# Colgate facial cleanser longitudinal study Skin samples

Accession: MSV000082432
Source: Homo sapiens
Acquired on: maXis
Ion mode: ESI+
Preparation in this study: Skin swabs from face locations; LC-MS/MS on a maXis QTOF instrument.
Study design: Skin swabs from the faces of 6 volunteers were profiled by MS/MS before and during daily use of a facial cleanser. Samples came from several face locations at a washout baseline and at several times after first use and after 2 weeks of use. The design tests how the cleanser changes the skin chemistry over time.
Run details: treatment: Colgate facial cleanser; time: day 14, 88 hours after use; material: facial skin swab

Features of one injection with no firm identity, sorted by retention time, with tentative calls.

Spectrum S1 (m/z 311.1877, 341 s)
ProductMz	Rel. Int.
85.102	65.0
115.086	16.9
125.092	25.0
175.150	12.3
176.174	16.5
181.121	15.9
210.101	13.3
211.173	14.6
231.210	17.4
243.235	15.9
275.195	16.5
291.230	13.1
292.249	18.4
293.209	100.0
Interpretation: By mass alone: 115.086 C5H11N2O+, 85.102 C6H13+.

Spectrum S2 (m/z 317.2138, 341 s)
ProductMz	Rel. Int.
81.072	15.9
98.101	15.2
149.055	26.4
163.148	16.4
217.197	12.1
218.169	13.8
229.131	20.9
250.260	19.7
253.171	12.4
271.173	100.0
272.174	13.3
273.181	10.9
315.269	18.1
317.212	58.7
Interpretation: Losses from the precursor: C2H6O to 271.173. By mass alone: 163.148 C12H19+.

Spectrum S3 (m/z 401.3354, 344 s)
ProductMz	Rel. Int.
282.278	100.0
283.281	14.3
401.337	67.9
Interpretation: [M+H]+ of C22H44N2O4; a weak lead is CCCCCCCCCCCCCCCC(=O)NCCN(CCO)CC(=O)O or something close to it.
Structure candidates for C22H44N2O4 [M+H]+, most likely first: CCCCCCCCCCCCCCCC(=O)NCCN(CCO)CC(=O)O (0.63); something else (0.37)
Annotated peaks: 401.337 C22H45N2O4+ precursor; 282.278 C18H36NO+ loss of C4H9NO3

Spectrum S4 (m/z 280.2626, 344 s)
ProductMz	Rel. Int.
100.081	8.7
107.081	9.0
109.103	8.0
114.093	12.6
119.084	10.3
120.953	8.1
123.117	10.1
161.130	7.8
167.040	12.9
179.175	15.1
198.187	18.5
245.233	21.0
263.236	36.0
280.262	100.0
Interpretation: Best ion formula, uncertain: C18H34NO+.

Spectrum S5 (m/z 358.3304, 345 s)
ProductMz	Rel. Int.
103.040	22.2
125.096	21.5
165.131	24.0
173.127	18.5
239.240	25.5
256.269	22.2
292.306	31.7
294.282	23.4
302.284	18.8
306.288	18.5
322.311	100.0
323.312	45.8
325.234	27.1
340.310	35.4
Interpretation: Best ion formula, uncertain: C21H44NO3+. Some main peaks are unassigned, so the spectrum may be mixed.

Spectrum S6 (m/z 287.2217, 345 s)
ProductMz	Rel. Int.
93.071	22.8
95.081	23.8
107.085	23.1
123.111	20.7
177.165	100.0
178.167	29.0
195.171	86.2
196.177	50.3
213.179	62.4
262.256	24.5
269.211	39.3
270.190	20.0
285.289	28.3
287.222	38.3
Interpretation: A weak lead: MG 13:1, C16H30O4, [M+H]+. Some main peaks are unassigned, so the spectrum may be mixed.

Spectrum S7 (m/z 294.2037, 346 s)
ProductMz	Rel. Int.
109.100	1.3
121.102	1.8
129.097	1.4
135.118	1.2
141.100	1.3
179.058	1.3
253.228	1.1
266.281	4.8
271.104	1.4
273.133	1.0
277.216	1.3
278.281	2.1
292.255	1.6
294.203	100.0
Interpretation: The ion is C15H29NNaO3+. A better scan would help confirm this.

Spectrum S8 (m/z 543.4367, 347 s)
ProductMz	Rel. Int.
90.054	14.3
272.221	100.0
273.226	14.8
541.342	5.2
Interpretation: Best ion formula, uncertain: C30H59N2O6+.
Annotated peaks: 272.221 C15H30NO3+; 90.054 C3H8NO2+

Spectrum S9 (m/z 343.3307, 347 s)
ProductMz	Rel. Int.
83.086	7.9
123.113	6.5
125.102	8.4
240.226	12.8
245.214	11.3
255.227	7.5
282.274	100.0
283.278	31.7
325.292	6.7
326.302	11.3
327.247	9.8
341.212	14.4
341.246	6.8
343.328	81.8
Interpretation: C20H43N2O2+; most likely C20H42N2O2 as [M+H]+. No structure assigned. Some main peaks are unassigned, so the spectrum may be mixed.

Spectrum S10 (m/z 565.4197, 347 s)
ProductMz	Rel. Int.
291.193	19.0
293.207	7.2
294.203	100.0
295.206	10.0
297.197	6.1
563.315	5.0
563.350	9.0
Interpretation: Best ion formula, uncertain: C30H58N2NaO6+.
Annotated peaks: 297.197 C19H25N2O+; 294.203 C15H29NNaO3+

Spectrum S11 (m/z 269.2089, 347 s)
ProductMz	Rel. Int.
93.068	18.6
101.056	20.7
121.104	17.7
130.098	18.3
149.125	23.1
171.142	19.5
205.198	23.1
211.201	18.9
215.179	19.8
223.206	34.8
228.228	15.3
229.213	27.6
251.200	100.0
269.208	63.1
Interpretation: Ranked ion formulas (unconfirmed): C16H29O3+ (27% of fragment height). If C16H29O3+: peaks explained: 251.200 C16H27O2+, 223.206 C15H27O+, 215.179 C16H23+.

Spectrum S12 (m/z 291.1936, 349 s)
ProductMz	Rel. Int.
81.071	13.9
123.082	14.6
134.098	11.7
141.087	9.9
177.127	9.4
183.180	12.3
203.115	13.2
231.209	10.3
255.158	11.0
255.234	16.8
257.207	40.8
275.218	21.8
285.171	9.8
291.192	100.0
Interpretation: Losses from the precursor: H2S to 257.207.

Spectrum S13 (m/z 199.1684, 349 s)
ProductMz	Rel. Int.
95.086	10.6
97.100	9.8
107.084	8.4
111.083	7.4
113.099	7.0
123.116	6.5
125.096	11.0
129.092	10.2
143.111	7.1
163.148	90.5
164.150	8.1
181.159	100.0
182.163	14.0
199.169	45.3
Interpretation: Likely gamma-Dodecalactone, CCCCCCCCC1CCC(=O)O1 or a close isomer (C12H22O2, [M+H]+). Class: Lactones.
Structure candidates for C12H22O2 [M+H]+, most likely first: 5-Dodecanolide, CCCCCCCC1CCCC(=O)O1 (0.30); gamma-Dodecalactone, CCCCCCCCC1CCC(=O)O1 (0.09); 7-Hexyloxepan-2-one, CCCCCCC1CCCCC(=O)O1 (0.09); something else (0.52)
Annotated peaks: 199.169 C12H23O2+ precursor; 181.159 C12H21O+ loss of H2O; 163.148 C12H19+ loss of 2 H2O; 129.092 C7H13O2+ loss of C5H10; 125.096 C8H13O+ loss of C4H10O; 123.116 C9H15+ loss of C3H8O2; 97.100 C7H13+ loss of C5H10O2; 95.086 C7H11+ loss of C5H12O2

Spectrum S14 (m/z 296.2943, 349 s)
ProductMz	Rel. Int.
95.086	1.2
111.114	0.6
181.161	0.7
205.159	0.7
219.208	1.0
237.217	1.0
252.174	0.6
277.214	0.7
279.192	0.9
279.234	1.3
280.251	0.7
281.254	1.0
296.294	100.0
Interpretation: Best ion formula, uncertain: C19H38NO+. A better scan would help confirm this.

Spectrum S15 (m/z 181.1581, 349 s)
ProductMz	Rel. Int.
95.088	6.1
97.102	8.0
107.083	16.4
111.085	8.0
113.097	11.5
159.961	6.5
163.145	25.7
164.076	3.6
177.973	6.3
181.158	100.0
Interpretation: The ion is C12H21O+. May be an in-source fragment.

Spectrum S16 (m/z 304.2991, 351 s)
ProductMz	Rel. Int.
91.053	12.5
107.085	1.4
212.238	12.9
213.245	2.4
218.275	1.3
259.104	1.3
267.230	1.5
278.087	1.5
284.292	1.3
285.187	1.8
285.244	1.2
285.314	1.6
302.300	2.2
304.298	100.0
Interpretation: The ion is C21H38N+.

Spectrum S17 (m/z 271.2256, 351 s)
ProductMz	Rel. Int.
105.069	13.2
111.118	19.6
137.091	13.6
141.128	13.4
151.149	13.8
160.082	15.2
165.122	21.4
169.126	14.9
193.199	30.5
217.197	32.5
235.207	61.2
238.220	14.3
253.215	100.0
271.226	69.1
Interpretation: The ion is C16H31O3+.

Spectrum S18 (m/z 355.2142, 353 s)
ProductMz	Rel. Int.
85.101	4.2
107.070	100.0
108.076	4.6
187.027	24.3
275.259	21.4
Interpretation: Likely 2-(2-dodecoxyethoxy)ethyl hydrogen sulfate, CCCCCCCCCCCCOCCOCCOS(=O)(=O)O or a close isomer (C16H34O6S, [M+H]+).
Structure candidates for C16H34O6S [M+H]+, most likely first: 2-(2-dodecoxyethoxy)ethyl hydrogen sulfate, CCCCCCCCCCCCOCCOCCOS(=O)(=O)O (0.76); something else (0.24)
Annotated peaks: 275.259 C16H35O3+ loss of SO3; 187.027 C4H11O6S+ loss of C12H24; 107.070 C4H11O3+; 85.101 C6H13+

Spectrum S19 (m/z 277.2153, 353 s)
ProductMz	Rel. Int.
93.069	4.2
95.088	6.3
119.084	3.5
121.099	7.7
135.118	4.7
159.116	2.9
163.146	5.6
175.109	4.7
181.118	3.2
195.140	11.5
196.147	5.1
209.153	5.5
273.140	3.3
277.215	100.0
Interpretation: The ion is C16H30NaO2+. This ion alone may not settle the call.

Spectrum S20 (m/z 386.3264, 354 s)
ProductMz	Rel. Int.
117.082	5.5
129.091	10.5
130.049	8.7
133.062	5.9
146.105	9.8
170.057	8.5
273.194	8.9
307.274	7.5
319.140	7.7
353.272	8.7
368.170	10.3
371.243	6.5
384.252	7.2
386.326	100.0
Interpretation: Best ion formula, uncertain: C22H44NO4+.

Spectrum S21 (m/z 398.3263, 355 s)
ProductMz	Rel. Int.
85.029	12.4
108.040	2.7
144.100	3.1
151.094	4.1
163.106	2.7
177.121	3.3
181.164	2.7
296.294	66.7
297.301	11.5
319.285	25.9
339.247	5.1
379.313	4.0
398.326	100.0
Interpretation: Best ion formula, uncertain: C23H44NO4+.
Annotated peaks: 398.326 C23H44NO4+ precursor; 319.285 C18H39O4+ loss of C5H5N; 296.294 C19H38NO+ loss of C4H6O3; 85.029 C4H5O2+

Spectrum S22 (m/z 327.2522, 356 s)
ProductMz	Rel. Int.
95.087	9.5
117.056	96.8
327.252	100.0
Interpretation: The ion is C19H35O4+. A better scan would help confirm this.

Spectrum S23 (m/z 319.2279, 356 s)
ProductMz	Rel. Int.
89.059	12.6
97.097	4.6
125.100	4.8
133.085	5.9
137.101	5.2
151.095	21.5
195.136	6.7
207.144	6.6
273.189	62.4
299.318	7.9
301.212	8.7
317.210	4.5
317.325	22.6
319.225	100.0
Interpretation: The ion is C20H31O3+. A better scan would help confirm this.

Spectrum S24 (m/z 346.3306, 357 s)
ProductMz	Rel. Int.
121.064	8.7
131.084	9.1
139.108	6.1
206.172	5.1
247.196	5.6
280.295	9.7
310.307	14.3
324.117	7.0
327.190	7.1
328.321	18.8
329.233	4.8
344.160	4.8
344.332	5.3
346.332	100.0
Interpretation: Best ion formula, uncertain: C20H44NO3+.

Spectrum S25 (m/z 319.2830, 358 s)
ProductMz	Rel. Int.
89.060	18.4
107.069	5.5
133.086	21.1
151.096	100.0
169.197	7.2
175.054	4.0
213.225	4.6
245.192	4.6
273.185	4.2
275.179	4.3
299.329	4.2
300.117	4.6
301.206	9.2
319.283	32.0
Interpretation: C18H39O4+; most likely C18H38O4 as [M+H]+. No structure assigned. A better scan would help confirm this.
Structure candidates for C18H38O4 [M+H]+, most likely first: Triethylene Glycol Monododecyl Ether, CCCCCCCCCCCCOCCOCCOCCO (0.14); something else (0.86)
Annotated peaks: 319.283 C18H39O4+ precursor; 151.096 C6H15O4+ loss of C12H24; 107.069 C4H11O3+

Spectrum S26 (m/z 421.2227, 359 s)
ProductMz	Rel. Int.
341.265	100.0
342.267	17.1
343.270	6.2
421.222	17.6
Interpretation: Likely 2-[2-(2-dodecoxyethoxy)ethoxy]ethyl hydrogen sulfate, CCCCCCCCCCCCOCCOCCOCCOS(=O)(=O)O or a close isomer (C18H38O7S, [M+Na]+).
Structure candidates for C18H38O7S [M+Na]+, most likely first: 2-[2-(2-dodecoxyethoxy)ethoxy]ethyl hydrogen sulfate, CCCCCCCCCCCCOCCOCCOCCOS(=O)(=O)O (0.71); something else (0.29)
Annotated peaks: 421.222 C18H38NaO7S+ precursor; 341.265 C18H38NaO4+ loss of SO3

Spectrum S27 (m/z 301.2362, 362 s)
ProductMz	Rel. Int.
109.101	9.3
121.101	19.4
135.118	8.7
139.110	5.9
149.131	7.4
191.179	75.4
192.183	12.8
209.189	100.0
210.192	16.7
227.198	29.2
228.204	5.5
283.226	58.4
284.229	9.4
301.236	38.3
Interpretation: A weak lead: MG 14:1, C17H32O4, [M+H]+.
Annotated peaks: 301.236 C17H33O4+ precursor; 283.226 C17H31O3+ loss of H2O; 209.189 C14H25O+ loss of C3H8O3; 191.179 C14H23+ loss of C3H10O4; 149.131 C11H17+ loss of C6H16O4; 121.101 C9H13+ loss of C8H20O4; 109.101 C8H13+ loss of C9H20O4

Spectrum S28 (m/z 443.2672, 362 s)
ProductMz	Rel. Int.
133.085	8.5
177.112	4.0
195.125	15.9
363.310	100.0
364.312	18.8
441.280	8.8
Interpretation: [M+H]+ of C20H42O8S; a weak lead is CCCCCCCCCCCCOCCOCCOCCOCCOS(=O)(=O)O or something close to it. A better scan would help confirm this.
Structure candidates for C20H42O8S [M+H]+, most likely first: CCCCCCCCCCCCOCCOCCOCCOCCOS(=O)(=O)O (0.53); something else (0.47)
Annotated peaks: 363.310 C20H43O5+ loss of SO3; 177.112 C8H17O4+; 133.085 C6H13O3+

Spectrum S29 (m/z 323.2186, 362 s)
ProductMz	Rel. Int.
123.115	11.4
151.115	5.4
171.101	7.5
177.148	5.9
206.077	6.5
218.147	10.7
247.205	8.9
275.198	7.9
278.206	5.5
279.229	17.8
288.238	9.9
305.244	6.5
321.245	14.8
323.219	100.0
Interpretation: Best ion formula, uncertain: C19H31O4+. A better scan would help confirm this.
